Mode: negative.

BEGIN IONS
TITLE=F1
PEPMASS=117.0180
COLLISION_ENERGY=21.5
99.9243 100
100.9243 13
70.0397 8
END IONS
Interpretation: Reads as inorganic or metal-containing ion. Estimated probability 0.80. The spectrum may be mixed. Elutes at 1205 s.

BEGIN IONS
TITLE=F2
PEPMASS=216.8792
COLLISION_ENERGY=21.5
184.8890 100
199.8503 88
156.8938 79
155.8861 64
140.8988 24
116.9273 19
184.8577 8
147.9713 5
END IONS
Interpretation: Reads as inorganic or metal-containing ion. Estimated probability 0.80. The spectrum may be mixed. Elutes at 1205 s.

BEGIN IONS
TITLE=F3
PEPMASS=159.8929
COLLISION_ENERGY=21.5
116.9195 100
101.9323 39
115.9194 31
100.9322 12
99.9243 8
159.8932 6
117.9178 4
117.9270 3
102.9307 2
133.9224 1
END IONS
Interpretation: Reads as inorganic or metal-containing ion. Estimated probability 0.80. The spectrum may be mixed. Elutes at 1205 s.

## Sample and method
Sample origin: Solanum lycopersicum
MS platform: Thermo Q Exactive Plus Orbitrap
Treatment: control (no waterlogging)
Extract: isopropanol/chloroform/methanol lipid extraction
Method: C30 reversed phase, negative mode
Strain: Moneymaker
Material: roots
Sample: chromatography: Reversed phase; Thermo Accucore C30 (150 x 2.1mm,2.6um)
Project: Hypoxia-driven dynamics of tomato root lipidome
